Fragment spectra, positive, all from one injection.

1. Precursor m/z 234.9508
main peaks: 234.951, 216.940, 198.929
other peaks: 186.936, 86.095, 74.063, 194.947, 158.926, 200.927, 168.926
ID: Reads as inorganic or metal-containing ion. Confidence 0.80. Observed at 1.6 min.

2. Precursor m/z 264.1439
main peaks: 200.127 [C10H18NO3+ (CH2O2 + H2O lost)], 234.951, 131.058, 182.117, 87.033, 128.108 [C7H14NO+], 228.124 [C11H18NO4+ (2 H2O lost)], 244.936
other peaks: 86.099, 152.056 [C4H10NO5+], 246.133 [C11H20NO5+ (H2O lost)], 136.062, 201.132, 98.099, 126.054, 218.141, 126.092, 84.083
ID: Ion formula probably C11H22NO6+. This scan alone may not settle the call. Confidence 0.88. Observed at 1.0 min.
Possible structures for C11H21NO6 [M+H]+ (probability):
CC(C)CC(NCC(=O)C(O)C(O)CO)C(=O)O (0.22)
CC(C)CC(NCC1(O)OCC(O)C1O)C(=O)O (in silico) (0.11)
none of these (0.67)

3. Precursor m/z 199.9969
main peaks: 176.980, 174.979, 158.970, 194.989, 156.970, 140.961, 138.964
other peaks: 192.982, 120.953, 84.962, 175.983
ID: Reads as inorganic or metal-containing ion. Confidence 0.80. Observed at 2.0 min.

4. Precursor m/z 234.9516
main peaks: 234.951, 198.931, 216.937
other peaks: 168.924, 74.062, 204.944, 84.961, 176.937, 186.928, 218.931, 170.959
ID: Reads as inorganic or metal-containing ion. Confidence 0.80. Observed at 1.8 min.

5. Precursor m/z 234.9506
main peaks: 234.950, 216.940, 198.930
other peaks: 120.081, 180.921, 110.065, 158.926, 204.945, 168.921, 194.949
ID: Reads as inorganic or metal-containing ion. Confidence 0.80. Observed at 2.2 min.

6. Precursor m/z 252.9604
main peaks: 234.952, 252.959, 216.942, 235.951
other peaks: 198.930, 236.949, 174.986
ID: Reads as inorganic or metal-containing ion. Confidence 0.80. Observed at 1.9 min.

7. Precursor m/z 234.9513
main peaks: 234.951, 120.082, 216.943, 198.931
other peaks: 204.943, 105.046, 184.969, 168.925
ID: Reads as inorganic or metal-containing ion. Confidence 0.80. Observed at 2.2 min.

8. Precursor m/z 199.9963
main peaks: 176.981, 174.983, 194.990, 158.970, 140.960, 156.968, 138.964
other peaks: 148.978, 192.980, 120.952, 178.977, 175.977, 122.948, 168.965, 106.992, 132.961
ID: Reads as inorganic or metal-containing ion. Confidence 0.80. Observed at 0.1 min.

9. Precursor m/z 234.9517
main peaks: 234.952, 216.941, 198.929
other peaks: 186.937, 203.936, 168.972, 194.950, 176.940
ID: Reads as inorganic or metal-containing ion. Confidence 0.80. Observed at 1.0 min.

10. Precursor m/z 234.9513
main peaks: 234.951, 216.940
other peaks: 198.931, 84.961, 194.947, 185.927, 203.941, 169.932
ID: Reads as inorganic or metal-containing ion. Confidence 0.80. Observed at 1.2 min.

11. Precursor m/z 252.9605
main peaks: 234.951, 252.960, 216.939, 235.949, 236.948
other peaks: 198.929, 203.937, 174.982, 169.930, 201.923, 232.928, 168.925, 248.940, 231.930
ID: Reads as inorganic or metal-containing ion. Confidence 0.80. Observed at 0.1 min.

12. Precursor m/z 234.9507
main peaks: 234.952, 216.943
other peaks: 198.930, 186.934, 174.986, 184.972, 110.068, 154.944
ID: Reads as inorganic or metal-containing ion. Confidence 0.80. Observed at 1.2 min.

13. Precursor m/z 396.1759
main peaks: 120.081 [C8H10N+], 136.076 [C8H10NO+], 249.123 [C13H17N2O3+], 231.094, 187.107, 121.082
other peaks: 110.072 [C5H8N3+], 102.053, 165.056, 84.046, 186.091 [C12H12NO+], 213.087 [C9H13N2O4+], 156.076 [C6H10N3O2+], 182.079, 251.103 [C12H15N2O4+], 232.099, 72.083, 166.085
ID: C18H26N3O7+; most likely C18H25N3O7 as [M+H]+. No structure assigned. This scan alone may not settle the call. Confidence 0.90. Observed at 2.9 min.

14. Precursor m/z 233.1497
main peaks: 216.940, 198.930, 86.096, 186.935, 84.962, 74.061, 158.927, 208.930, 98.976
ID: Ion formula probably C10H21N2O4+. Much of the strong signal is not assigned to this ion. Observed at 1.4 min.

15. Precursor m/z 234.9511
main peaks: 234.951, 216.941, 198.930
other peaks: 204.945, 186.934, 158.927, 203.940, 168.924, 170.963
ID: Reads as inorganic or metal-containing ion. Confidence 0.80. Observed at 1.2 min.

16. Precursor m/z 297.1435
main peaks: 192.101 [C11H14NO2+], 297.145 [C14H21N2O5+ precursor], 126.056, 210.112 [C11H16NO3+ (C3H5NO2 lost)], 194.117 [C11H16NO2+], 255.133, 192.030, 84.082, 193.103, 110.071, 136.060 [C4H10NO4+], 152.057
other peaks: 164.070 [C9H10NO2+], 211.115, 211.143, 262.071, 253.155 [C13H21N2O3+ (CO2 lost)], 154.085
ID: C14H21N2O5+; most likely C14H20N2O5 as [M+H]+. No structure assigned. Likely class: Carboxylic acids and derivatives. This scan alone may not settle the call. Confidence 0.91. Observed at 2.6 min.
Possible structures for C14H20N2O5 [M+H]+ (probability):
CC(=O)NC(CCCCn1cc(O)c(=O)cc1C)C(=O)O (in silico) (0.07)
CC(=O)NC(CCCCn1ccc(=O)c(O)c1C)C(=O)O (in silico) (0.05)
CC(=O)NC(CCCCNCC(=O)c1ccco1)C(=O)O (in silico) (0.04)
none of these (0.84)

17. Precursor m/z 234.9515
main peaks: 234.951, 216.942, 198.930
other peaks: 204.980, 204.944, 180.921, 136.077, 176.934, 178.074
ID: Reads as inorganic or metal-containing ion. This scan alone may not settle the call. Confidence 0.78. Observed at 1.0 min.

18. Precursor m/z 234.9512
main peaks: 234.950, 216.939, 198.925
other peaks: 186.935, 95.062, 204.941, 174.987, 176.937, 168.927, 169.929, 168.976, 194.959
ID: Reads as inorganic or metal-containing ion. Confidence 0.65. Observed at 0.8 min.

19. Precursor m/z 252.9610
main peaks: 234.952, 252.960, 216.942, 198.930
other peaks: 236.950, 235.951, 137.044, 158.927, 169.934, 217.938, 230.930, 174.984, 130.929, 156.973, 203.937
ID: Reads as inorganic or metal-containing ion. Confidence 0.80. Observed at 1.4 min.

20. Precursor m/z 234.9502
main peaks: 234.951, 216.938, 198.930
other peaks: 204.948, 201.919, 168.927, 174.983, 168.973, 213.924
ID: Reads as inorganic or metal-containing ion. Confidence 0.80. Observed at 0.0 min.

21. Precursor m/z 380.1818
main peaks: 120.081 [C8H10N+], 189.086, 110.071 [C5H8N3+], 136.075 [C8H10NO+], 126.053, 154.050 [C7H8NO3+], 121.084, 219.148, 72.083, 166.086 [C9H12NO2+], 171.076 [C7H11N2O3+]
other peaks: 102.056, 144.065, 84.048, 281.112, 277.122, 84.081 [C5H10N+], 129.064
ID: C18H26N3O6+; most likely C18H25N3O6 as [M+H]+. No structure assigned. Confidence 0.80. Observed at 2.9 min.
Possible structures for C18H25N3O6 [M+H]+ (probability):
Val-Phe-Asp, CC(C)C(N)C(=O)NC(Cc1ccccc1)C(=O)NC(CC(=O)O)C(=O)O (0.20)
none of these (0.80)

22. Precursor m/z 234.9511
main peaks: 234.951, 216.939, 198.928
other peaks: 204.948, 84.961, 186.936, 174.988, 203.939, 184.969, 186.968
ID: Reads as inorganic or metal-containing ion. Confidence 0.80. Observed at 2.0 min.

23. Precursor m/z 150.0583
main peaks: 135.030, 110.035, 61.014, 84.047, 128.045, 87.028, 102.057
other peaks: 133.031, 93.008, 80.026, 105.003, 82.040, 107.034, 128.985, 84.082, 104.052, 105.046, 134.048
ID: The ion is C5H12NO2S+. This scan alone may not settle the call. Much of the strong signal is not assigned to this ion. Observed at 0.4 min.

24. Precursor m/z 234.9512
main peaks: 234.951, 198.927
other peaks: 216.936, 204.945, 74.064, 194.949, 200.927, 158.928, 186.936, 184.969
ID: Reads as inorganic or metal-containing ion. Confidence 0.80. Observed at 1.5 min.

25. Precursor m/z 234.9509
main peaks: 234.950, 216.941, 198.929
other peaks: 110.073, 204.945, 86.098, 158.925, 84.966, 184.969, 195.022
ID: Reads as inorganic or metal-containing ion. Confidence 0.80. Observed at 1.8 min.

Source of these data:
Species: Mus musculus
Instrument: maXis
Preparation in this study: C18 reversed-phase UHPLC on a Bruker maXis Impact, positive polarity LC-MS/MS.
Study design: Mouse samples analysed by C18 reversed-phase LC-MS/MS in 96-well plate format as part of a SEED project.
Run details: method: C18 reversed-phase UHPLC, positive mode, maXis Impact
Title: SEED - select analysis files
Keywords: SEED
MassIVE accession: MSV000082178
